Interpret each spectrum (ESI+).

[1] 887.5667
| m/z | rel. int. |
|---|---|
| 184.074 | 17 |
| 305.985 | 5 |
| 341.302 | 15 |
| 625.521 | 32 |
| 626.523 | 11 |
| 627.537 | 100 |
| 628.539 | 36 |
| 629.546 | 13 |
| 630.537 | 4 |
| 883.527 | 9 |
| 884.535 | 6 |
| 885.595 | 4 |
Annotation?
C47H84O13P+; most likely C47H83O13P as [M+H]+. No structure assigned. It comes off at 631 s.
Peak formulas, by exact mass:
627.537 C41H71O4+

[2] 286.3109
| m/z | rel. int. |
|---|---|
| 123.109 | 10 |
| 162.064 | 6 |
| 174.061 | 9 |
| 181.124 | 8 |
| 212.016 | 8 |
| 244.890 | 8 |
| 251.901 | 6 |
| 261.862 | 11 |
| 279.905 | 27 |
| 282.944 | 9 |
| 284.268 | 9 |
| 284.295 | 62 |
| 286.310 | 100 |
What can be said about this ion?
Tentative composition C18H40NO+. It comes off at 632 s.

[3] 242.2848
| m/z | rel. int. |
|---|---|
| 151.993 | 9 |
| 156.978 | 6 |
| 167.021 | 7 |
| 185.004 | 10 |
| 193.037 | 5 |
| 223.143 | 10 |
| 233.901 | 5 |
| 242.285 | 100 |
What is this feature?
Tentative composition C16H36N+. It comes off at 618 s.

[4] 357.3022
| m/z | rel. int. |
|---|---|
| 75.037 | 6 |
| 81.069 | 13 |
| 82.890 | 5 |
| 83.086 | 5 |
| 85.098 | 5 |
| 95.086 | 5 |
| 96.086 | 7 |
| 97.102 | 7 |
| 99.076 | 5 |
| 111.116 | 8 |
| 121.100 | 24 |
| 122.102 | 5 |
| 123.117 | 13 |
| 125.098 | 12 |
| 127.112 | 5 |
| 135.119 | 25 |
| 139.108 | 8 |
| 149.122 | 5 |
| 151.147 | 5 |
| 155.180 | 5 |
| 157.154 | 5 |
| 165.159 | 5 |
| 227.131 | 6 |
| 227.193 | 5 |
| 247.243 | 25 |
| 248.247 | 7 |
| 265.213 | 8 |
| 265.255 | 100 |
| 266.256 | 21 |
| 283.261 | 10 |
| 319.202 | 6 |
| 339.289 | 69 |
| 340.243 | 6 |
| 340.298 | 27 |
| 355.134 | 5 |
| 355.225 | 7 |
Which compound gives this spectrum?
Ion formula C21H41O4+; adduct and structure open. Class: Glycerolipids. It comes off at 614 s.
Peak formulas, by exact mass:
81.069 C6H9+
83.086 C6H11+
95.086 C7H11+
97.102 C7H13+
111.116 C8H15+
121.100 C9H13+
123.117 C9H15+
127.112 C8H15O+
151.147 C11H19+
155.180 C11H23+
247.243 C18H31+ (C3H10O4 lost)
283.261 C18H35O2+ (C3H6O2 lost)
339.289 C21H39O3+ (H2O lost)

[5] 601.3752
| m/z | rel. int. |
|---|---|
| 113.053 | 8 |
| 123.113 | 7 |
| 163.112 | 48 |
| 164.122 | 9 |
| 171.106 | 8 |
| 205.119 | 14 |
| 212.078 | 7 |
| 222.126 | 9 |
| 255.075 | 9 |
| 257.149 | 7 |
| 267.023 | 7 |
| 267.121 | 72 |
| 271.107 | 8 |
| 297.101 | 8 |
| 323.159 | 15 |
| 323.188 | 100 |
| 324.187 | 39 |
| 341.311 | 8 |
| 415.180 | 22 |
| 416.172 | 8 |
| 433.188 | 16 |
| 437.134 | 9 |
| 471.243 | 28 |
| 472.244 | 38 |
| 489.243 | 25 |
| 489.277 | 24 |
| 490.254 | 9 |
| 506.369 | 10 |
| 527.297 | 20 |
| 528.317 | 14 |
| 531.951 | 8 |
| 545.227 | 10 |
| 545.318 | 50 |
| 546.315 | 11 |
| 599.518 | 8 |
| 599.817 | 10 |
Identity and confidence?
C35H53O8+; most likely C35H52O8 as [M+H]+. No structure assigned. Class: Benzene and substituted derivatives. This scan alone may not settle the call. It comes off at 625 s.
Peak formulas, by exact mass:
163.112 C11H15O+
267.121 C14H19O5+
323.188 C18H27O5+
433.188 C23H29O8+ (C12H24 lost)
527.297 C31H43O7+ (C4H10O lost)

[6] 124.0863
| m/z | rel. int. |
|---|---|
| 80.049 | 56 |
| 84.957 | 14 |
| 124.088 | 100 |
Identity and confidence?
C6H10N3+; most likely C6H9N3 as [M+H]+. No structure assigned. It comes off at 632 s.
Peak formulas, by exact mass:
80.049 C5H6N+ (CH4N2 lost)
124.088 C6H10N3+ (precursor)

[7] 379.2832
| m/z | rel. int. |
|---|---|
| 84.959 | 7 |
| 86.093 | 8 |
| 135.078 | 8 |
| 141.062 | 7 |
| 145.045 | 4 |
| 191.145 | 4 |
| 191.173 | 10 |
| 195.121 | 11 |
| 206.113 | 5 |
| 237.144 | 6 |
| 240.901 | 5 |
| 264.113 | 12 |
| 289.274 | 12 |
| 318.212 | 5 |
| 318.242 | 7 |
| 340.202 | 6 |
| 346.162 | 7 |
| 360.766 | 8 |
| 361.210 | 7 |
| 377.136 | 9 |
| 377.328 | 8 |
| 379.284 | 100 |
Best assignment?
Ion formula C21H40NaO4+; adduct and structure open. This ion alone may not settle the call. It comes off at 608 s.

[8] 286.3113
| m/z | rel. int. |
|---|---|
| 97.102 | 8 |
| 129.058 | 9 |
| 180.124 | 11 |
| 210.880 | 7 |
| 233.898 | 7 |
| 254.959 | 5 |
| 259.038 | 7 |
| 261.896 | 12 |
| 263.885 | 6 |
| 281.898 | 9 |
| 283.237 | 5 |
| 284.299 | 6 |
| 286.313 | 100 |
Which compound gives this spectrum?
Tentative composition C18H40NO+. This scan alone may not settle the call. It comes off at 634 s.

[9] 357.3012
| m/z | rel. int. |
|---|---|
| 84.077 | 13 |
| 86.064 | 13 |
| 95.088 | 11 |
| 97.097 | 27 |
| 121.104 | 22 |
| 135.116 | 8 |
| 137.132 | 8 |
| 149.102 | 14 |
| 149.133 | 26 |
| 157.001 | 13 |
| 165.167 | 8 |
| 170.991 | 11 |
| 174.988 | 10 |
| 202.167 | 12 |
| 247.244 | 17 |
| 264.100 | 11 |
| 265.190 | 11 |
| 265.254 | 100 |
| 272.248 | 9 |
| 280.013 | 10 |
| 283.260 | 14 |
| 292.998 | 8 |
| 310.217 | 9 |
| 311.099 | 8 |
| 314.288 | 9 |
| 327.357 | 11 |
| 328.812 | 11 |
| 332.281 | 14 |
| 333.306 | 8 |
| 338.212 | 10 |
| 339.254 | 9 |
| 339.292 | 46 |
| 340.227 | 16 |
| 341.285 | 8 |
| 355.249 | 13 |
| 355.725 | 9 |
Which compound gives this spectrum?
Ion formula C21H41O4+; adduct and structure open. Much of the strong signal is not assigned to this ion. It comes off at 609 s.

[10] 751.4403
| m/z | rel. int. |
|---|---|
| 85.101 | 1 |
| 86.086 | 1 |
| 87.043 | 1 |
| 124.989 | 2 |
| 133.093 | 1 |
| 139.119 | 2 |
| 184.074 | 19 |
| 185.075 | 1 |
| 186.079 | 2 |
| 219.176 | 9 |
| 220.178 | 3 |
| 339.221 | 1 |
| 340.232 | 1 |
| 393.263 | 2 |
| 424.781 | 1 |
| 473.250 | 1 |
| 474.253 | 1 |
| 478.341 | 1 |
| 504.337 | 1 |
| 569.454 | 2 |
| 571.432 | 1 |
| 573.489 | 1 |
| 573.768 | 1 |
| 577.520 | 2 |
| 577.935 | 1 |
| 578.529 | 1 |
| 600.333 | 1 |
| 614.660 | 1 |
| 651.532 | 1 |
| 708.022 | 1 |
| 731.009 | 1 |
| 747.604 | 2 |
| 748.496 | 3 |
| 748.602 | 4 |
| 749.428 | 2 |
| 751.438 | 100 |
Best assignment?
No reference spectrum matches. No formula scored well. Low-mass fragments fit 87.043 C4H7O2+, 85.101 C6H13+. It comes off at 618 s.

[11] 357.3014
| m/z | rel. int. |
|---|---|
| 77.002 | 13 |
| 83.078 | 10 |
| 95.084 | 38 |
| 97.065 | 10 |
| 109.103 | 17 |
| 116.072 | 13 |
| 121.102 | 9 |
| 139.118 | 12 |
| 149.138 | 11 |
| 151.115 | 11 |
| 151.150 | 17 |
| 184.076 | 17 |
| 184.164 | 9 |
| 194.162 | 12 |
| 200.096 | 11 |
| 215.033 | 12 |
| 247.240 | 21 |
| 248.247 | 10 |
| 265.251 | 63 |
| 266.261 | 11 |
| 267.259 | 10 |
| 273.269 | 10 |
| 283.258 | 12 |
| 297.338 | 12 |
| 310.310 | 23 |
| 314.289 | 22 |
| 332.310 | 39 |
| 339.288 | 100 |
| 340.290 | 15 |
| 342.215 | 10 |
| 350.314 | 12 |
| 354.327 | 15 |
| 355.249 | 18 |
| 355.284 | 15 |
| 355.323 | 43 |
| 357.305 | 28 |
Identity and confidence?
C21H41O4+; most likely C21H40O4 as [M+H]+. No structure assigned. Much of the strong signal is not assigned to this ion. It comes off at 610 s.

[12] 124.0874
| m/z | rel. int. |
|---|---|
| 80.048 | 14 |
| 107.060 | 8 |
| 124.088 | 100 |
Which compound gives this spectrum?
C6H10N3+; most likely C6H9N3 as [M+H]+. No structure assigned. This scan alone may not settle the call. It comes off at 635 s.
Peak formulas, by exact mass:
80.048 C5H6N+ (CH4N2 lost)
107.060 C6H7N2+ (NH3 lost)
124.088 C6H10N3+ (precursor)

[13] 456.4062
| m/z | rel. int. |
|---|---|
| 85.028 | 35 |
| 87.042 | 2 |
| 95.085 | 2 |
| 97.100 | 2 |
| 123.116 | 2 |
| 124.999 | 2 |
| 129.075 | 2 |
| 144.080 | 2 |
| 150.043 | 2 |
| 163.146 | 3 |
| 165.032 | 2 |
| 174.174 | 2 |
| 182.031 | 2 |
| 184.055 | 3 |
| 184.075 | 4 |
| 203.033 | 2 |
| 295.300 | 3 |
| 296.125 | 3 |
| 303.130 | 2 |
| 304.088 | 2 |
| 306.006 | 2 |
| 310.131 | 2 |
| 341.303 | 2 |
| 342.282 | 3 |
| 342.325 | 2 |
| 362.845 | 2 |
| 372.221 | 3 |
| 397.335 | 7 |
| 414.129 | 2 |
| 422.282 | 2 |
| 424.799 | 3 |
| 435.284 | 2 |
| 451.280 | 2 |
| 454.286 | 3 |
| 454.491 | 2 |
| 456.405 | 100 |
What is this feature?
Tentative composition C27H54NO4+. Class: Fatty Acyls. It comes off at 622 s.
Peak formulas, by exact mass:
85.028 C4H5O2+
95.085 C7H11+
97.100 C7H13+
123.116 C9H15+
144.080 C10H10N+
295.300 C20H39O+ (C7H15NO3 lost)
341.303 C21H41O3+ (C6H13NO lost)
456.405 C27H54NO4+ (precursor)

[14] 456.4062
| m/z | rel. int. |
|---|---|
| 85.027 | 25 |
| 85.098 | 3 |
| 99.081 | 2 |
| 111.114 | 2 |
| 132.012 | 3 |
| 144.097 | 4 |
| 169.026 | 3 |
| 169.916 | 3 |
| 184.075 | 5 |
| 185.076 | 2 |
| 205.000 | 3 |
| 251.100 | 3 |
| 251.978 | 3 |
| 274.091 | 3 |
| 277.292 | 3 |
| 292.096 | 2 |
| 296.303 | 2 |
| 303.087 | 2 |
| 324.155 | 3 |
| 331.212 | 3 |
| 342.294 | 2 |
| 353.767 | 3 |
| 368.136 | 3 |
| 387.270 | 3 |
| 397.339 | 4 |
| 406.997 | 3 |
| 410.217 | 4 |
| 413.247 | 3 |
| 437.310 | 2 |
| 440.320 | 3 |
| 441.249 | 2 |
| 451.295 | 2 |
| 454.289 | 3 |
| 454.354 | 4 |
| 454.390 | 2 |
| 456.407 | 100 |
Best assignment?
Tentative composition C27H54NO4+. This scan alone may not settle the call. It comes off at 620 s.

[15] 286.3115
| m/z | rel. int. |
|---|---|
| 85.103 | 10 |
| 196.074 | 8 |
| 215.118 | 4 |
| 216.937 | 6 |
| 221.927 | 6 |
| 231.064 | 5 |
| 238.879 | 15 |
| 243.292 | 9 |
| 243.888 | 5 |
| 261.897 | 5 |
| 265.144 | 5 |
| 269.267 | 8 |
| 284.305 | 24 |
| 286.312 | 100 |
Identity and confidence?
Tentative composition C18H40NO+. This scan alone may not settle the call. It comes off at 634 s.

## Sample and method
Species: Mus musculus
Instrument: Bruker impact HD (Q-TOF)
Time: embryonic day 17.5
Material: fetal liver
Data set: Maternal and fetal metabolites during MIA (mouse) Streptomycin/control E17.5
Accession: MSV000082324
